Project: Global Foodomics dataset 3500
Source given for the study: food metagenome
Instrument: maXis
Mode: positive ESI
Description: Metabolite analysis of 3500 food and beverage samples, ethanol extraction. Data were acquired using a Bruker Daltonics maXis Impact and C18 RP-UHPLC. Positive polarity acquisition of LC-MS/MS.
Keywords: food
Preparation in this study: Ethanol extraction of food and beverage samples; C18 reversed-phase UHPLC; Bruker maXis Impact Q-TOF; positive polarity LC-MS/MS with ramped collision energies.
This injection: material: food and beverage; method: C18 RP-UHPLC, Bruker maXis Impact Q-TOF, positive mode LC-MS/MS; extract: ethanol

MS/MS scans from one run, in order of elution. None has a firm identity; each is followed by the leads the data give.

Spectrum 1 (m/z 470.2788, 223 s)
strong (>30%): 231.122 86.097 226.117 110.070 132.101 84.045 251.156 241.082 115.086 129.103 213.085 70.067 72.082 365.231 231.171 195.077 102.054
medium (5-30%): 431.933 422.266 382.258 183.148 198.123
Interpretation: By mass alone: 129.103 C6H13N2O+, 115.086 C5H11N2O+, 102.054 C4H8NO2+, 86.097 C5H12N+. Possible markers: 86.097 (leucine or isoleucine immonium).

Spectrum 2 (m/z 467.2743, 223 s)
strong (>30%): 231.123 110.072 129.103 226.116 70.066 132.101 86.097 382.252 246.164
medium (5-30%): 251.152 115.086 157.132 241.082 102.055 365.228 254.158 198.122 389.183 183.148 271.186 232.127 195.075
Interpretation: By mass alone: 129.103 C6H13N2O+, 115.086 C5H11N2O+, 102.055 C4H8NO2+, 86.097 C5H12N+, 70.066 C4H8N+. Possible markers: 86.097 (leucine or isoleucine immonium), 70.066 (proline immonium).

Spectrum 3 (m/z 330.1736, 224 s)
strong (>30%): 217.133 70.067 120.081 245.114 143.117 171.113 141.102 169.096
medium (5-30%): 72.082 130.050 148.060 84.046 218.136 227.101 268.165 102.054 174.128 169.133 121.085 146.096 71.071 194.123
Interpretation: By mass alone: 174.128 C12H16N+, 146.096 C10H12N+, 130.050 C5H8NO3+, 120.081 C8H10N+. Possible markers: 120.081 (phenylalanine immonium).
